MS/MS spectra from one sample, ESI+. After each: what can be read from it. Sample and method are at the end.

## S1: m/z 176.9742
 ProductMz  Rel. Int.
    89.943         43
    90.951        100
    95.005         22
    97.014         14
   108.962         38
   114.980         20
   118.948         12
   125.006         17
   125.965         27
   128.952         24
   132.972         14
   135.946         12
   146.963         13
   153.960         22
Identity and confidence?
Likely inorganic or metal-containing ion. This scan alone may not settle the call. Elutes at 618 s.

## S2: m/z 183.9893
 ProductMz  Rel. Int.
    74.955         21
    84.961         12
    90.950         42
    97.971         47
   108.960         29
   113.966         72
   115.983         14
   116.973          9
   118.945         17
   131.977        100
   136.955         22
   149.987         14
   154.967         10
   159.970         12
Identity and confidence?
Likely inorganic or metal-containing ion. Elutes at 615 s.

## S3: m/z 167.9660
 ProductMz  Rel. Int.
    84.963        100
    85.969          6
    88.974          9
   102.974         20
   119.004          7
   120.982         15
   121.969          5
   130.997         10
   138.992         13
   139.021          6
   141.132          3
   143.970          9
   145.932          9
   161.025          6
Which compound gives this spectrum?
Likely inorganic or metal-containing ion. Elutes at 625 s.

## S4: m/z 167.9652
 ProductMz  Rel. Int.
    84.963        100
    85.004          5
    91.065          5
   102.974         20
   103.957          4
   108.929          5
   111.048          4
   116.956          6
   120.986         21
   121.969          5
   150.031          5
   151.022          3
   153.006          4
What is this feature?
Likely inorganic or metal-containing ion. Elutes at 619 s.

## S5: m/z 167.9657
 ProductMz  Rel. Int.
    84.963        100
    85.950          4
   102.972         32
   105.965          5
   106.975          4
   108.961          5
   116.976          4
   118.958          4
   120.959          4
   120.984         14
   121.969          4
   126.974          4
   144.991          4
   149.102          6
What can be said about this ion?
Likely inorganic or metal-containing ion. Elutes at 617 s.

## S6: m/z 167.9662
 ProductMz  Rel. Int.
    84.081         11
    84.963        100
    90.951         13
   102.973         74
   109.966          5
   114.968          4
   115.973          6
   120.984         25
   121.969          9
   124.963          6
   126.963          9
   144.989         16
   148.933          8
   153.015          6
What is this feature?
Likely inorganic or metal-containing ion. Elutes at 621 s.

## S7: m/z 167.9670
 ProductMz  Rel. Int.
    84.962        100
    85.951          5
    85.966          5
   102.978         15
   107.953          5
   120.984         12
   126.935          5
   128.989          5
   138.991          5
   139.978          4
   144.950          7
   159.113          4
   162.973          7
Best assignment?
Likely inorganic or metal-containing ion. This scan alone may not settle the call. Elutes at 620 s.

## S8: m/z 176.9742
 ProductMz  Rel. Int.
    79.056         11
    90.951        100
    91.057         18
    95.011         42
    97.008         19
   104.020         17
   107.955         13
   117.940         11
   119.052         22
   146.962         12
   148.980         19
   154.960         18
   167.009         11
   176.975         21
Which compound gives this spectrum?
Likely inorganic or metal-containing ion. This scan alone may not settle the call. Elutes at 623 s.

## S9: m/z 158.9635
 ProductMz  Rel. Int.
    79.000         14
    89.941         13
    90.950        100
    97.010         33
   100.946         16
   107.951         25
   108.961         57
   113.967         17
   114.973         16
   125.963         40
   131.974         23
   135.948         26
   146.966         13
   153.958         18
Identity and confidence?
Likely inorganic or metal-containing ion. Elutes at 610 s.

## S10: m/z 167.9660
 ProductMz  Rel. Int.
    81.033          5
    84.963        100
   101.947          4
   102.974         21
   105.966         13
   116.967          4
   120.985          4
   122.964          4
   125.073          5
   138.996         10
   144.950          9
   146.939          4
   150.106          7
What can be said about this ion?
Likely inorganic or metal-containing ion. Elutes at 626 s.

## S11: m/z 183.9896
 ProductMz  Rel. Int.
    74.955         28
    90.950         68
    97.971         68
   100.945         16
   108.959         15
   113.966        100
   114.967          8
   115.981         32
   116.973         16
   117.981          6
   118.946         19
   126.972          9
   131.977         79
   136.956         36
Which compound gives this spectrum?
Likely inorganic or metal-containing ion. Elutes at 620 s.

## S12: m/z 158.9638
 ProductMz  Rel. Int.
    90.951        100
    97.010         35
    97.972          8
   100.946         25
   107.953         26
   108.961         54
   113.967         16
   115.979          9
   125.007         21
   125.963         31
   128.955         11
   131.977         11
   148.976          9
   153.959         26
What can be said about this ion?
Likely inorganic or metal-containing ion. Elutes at 610 s.

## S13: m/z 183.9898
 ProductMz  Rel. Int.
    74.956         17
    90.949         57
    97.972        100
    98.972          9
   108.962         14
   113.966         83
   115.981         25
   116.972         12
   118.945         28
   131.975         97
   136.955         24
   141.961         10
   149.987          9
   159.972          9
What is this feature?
Likely inorganic or metal-containing ion. Elutes at 617 s.

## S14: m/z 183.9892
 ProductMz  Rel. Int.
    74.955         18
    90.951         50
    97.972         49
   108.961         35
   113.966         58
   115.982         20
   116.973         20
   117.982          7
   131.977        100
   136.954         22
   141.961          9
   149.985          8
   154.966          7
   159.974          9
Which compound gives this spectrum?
Likely inorganic or metal-containing ion. Elutes at 616 s.

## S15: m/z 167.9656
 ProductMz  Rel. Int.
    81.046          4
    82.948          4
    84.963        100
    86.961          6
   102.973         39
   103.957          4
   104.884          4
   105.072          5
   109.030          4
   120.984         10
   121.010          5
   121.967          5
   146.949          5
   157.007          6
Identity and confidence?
Likely inorganic or metal-containing ion. Elutes at 618 s.

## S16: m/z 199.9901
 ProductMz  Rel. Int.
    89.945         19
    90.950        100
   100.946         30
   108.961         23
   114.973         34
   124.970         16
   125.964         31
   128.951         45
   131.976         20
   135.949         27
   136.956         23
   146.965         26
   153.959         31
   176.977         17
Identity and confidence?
Likely inorganic or metal-containing ion. Elutes at 615 s.

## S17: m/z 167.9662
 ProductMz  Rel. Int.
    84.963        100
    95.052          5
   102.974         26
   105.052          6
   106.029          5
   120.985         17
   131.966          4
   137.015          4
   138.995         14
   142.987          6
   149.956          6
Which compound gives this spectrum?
Likely inorganic or metal-containing ion. Elutes at 628 s.

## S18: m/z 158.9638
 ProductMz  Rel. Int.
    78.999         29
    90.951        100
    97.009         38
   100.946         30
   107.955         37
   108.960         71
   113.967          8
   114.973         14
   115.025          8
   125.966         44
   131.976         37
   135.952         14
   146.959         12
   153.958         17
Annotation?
Likely inorganic or metal-containing ion. Elutes at 612 s.

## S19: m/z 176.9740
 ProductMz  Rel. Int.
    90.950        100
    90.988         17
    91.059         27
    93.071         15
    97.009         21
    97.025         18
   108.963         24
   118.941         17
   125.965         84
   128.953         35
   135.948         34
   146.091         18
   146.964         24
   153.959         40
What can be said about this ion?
Likely inorganic or metal-containing ion. This scan alone may not settle the call. Elutes at 622 s.

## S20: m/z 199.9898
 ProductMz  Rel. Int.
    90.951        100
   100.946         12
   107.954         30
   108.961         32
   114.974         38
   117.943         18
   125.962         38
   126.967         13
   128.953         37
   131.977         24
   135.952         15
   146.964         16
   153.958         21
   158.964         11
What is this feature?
Likely inorganic or metal-containing ion. Elutes at 617 s.

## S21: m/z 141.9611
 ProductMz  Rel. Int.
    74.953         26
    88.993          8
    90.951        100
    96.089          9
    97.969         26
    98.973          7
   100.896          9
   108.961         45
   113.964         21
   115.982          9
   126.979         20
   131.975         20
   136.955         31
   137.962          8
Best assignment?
Likely inorganic or metal-containing ion. Elutes at 613 s.

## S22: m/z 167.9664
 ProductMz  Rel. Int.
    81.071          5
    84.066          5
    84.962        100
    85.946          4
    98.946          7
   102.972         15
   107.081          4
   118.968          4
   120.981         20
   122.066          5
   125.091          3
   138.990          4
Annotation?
Likely inorganic or metal-containing ion. Elutes at 609 s.

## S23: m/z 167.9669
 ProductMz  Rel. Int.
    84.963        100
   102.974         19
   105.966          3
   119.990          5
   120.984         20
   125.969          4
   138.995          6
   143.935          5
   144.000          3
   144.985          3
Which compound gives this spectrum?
Likely inorganic or metal-containing ion. Elutes at 623 s.

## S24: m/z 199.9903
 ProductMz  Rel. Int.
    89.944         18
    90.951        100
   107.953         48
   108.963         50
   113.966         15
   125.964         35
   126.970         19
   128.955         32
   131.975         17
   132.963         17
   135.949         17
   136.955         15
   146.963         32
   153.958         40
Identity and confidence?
Likely inorganic or metal-containing ion. Elutes at 618 s.

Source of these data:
MS platform: maXis
Study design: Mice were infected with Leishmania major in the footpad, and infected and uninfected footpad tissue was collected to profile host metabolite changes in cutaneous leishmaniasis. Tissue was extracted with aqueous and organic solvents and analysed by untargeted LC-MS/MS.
This injection: run type: pooled QC
Title: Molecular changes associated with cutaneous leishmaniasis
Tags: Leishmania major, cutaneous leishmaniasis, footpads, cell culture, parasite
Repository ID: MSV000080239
